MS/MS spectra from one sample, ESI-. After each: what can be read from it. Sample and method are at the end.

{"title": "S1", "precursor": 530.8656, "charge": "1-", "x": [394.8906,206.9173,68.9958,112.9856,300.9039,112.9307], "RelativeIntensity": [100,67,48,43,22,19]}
Reads as inorganic or metal-containing ion. RT 1.3 min. CE 57.

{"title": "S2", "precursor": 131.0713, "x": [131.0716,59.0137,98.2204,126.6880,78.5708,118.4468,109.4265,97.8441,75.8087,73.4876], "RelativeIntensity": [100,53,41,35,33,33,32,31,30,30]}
Composition C6H11O3-; not identified further. This scan alone may not settle the call. Some main peaks are unassigned, so the spectrum may be mixed. RT 1.3 min. CE 57.

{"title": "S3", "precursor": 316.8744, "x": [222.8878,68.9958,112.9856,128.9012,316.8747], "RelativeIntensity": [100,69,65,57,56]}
Reads as inorganic or metal-containing ion. RT 1.3 min. CE 57.

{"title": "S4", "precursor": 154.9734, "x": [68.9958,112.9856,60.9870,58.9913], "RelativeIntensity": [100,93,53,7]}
Reads as inorganic or metal-containing ion. This scan alone may not settle the call. RT 1.3 min. CE 57.

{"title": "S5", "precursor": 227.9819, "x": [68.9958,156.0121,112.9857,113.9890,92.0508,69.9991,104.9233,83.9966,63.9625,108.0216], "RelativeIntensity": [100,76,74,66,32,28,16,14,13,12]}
Composition C4HF6O4-; not identified further. What was isolated is the M+1 isotope of that ion. RT 1.3 min. CE 57.

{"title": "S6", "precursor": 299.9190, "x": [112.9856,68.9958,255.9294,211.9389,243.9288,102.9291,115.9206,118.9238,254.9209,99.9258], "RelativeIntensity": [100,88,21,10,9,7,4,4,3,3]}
Reads as inorganic or metal-containing ion. RT 1.3 min. CE 57.

{"title": "S7", "precursor": 157.0506, "charge": "1-", "x": [113.0608,157.0506], "RelativeIntensity": [100,15], "ion": ["C6H9O2-","precursor"]}
Likely formula C7H10O4 ([M-H]-, ion C7H9O4-). RT 1.4 min. CE 57.
Possible structures for C7H10O4 [M-H]- (probability): 1,3-dimethylcyclopropane-1,2-dicarboxylic acid, CC1C(C(=O)O)C1(C)C(=O)O, p=25%; 4-oxo-3-propan-2-yloxetane-2-carboxylic acid, CC(C)C1C(=O)OC1C(=O)O, p=6%; none of these, p=69%

{"title": "S8", "precursor": 201.1132, "x": [201.1133,139.1128,183.1026,164.8361,166.8331,157.1238,111.0817,157.0871,137.0970,165.8368,163.8387,57.0344,59.0138], "RelativeIntensity": [100,57,34,21,8,5,5,4,3,3,3,3,2], "ion": ["precursor","C9H15O-","C10H15O3-","","","C9H17O2-","C7H11O-","C8H13O3-","C9H13O-","","","C3H5O-",""]}
[M-H]- of C10H18O4, probably Sebacic acid, O=C(O)CCCCCCCCC(=O)O. Class: Fatty Acyls. RT 1.4 min. CE 57.
Possible structures for C10H18O4 [M-H]- (probability): Sebacic acid, O=C(O)CCCCCCCCC(=O)O, p=79%; none of these, p=21%

{"title": "S9", "precursor": 143.0349, "charge": "1-", "x": [99.0452,143.0348,121.3302,80.4024,56.4739], "RelativeIntensity": [100,8,6,5,5], "ion": ["C5H7O2-","precursor","","",""]}
Likely formula C6H8O4 ([M-H]-, ion C6H7O4-). This scan alone may not settle the call. RT 1.4 min. CE 57.

{"title": "S10", "precursor": 129.0193, "x": [85.0295,129.0194], "RelativeIntensity": [100,8], "ion": ["C4H5O2-","precursor"]}
Likely formula C5H6O4 ([M-H]-, ion C5H5O4-). This scan alone may not settle the call. RT 1.4 min. CE 57.
Possible structures for C5H6O4 [M-H]- (probability): Citraconic acid, CC(=CC(=O)O)C(=O)O, p=29%; none of these, p=71%

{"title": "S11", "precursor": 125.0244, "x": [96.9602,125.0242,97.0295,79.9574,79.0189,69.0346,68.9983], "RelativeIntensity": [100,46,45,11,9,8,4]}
Composition C6H5O3-; not identified further. Some main peaks are unassigned, so the spectrum may be mixed. RT 1.4 min. CE 57.

{"title": "S12", "precursor": 171.0122, "x": [171.0122,79.9574,107.0502,127.0764], "RelativeIntensity": [100,49,16,2], "ion": ["precursor","","C7H7O-",""]}
[M-H]- of C7H8O3S, probably p-Toluenesulfonic acid, Cc1ccc(S(=O)(=O)O)cc1. RT 1.4 min. CE 57.
Possible structures for C7H8O3S [M-H]- (probability): p-Toluenesulfonic acid, Cc1ccc(S(=O)(=O)O)cc1, p=88%; 2-Methylbenzenesulfonic acid, Cc1ccccc1S(=O)(=O)O, p=5%; none of these, p=7%

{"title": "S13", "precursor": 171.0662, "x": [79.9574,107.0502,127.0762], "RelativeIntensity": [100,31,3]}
Composition C8H11O4-; not identified further. The spectrum may be mixed. RT 1.4 min. CE 57.

{"title": "S14", "precursor": 236.0785, "charge": "1-", "x": [63.9624,116.0539,188.1114], "RelativeIntensity": [100,33,26], "ion": ["","C5H10NS-","C9H18NOS-"]}
Ion formula probably C9H18NO2S2-. RT 1.4 min. CE 57.
Possible structures for C9H19NO2S2 [M-H]- (probability): CCCCN(CCCC)C(=S)S(=O)O (in silico), p=14%; none of these, p=86%

{"title": "S15", "precursor": 186.1136, "charge": "1-", "x": [186.1134,125.0971,97.0659,54.9879,104.9297], "RelativeIntensity": [100,75,6,4,3], "ion": ["precursor","C8H13O-","C6H9O-","",""]}
Likely formula C9H17NO3 ([M-H]-, ion C9H16NO3-). RT 1.4 min. CE 57.

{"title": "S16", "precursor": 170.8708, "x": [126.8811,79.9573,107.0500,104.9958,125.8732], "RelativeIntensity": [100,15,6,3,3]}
Reads as inorganic or metal-containing ion. RT 1.4 min. CE 57.

{"title": "S17", "precursor": 143.0713, "charge": "1-", "x": [87.0088,97.0657,143.0708,125.0605,97.9083], "RelativeIntensity": [100,48,38,28,18], "ion": ["C3H3O3-","C6H9O-","precursor","C7H9O2-",""]}
Composition C7H11O3-; not identified further. This scan alone may not settle the call. RT 1.5 min. CE 57.

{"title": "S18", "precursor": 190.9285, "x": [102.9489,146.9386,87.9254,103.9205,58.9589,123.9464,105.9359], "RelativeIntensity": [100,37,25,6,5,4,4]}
Reads as inorganic or metal-containing ion. RT 1.5 min. CE 57.

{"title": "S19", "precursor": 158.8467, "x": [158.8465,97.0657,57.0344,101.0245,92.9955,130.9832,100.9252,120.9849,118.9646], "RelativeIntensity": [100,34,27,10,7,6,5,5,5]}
Not annotated. RT 1.5 min. CE 57.

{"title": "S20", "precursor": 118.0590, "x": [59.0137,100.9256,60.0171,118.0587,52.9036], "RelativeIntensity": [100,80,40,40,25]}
Composition C5H9O3-; not identified further. What was isolated is the M+1 isotope of that ion. RT 1.5 min. CE 57.

{"title": "S21", "precursor": 185.0431, "charge": "1-", "x": [117.0557,59.0137,157.8833,139.8728,107.0311], "RelativeIntensity": [100,29,6,6,4], "ion": ["C5H9O3-","C2H3O2-","","",""]}
Likely formula C5H10O3 ([M-H+HCOONa]-, ion C6H10NaO5-). Another ion of the same compound would help confirm this. RT 1.5 min. CE 57.

{"title": "S22", "precursor": 89.0245, "x": [89.0244,71.0141,60.3518], "RelativeIntensity": [100,7,6], "ion": ["precursor","C3H3O2-",""]}
Composition C3H5O3-; not identified further. Another ion of the same compound would help confirm this. RT 1.5 min. CE 57.

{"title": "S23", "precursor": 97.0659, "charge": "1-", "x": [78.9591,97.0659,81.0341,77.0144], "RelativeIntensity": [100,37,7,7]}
Composition C6H9O-; not identified further. This scan alone may not settle the call. Some main peaks are unassigned, so the spectrum may be mixed. RT 1.5 min. CE 57.

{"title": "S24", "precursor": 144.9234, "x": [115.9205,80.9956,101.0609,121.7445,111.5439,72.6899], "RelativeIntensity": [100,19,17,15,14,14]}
Reads as inorganic or metal-containing ion. This scan alone may not settle the call. The spectrum may be mixed. RT 1.5 min. CE 57.

{"title": "S25", "precursor": 71.0138, "x": [71.0138,53.0031,68.9981,55.5495,62.2920,67.6260], "RelativeIntensity": [100,11,4,1,1,1], "ion": ["precursor","C3HO-","","","",""]}
Likely formula C3H4O2 ([M-H]-, ion C3H3O2-). RT 1.6 min. CE 57.
Possible structures for C3H4O2 [M-H]- (probability): Acrylic acid, C=CC(=O)O, p=43%; Malondialdehyde, O=CCC=O, p=11%; 2-Hydroxyprop-2-enal, C=C(O)C=O, p=9%; cycloprop-2-ene-1,2-diol, OC1=CC1O, p=7%; 3-methylideneoxiran-2-ol, C=C1OC1O, p=5%; none of these, p=25%

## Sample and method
Species: Homo sapiens
MS platform: Thermo Q Exactive HF hybrid Orbitrap
Preparation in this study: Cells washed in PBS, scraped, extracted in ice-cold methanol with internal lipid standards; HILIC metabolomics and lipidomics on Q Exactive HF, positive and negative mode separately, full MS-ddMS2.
Strain: A549
Material: A549 cells
Treatment: mock infection (DMEM only)
Time: 4 days
Sample metadata: genotype: Human
Dataset: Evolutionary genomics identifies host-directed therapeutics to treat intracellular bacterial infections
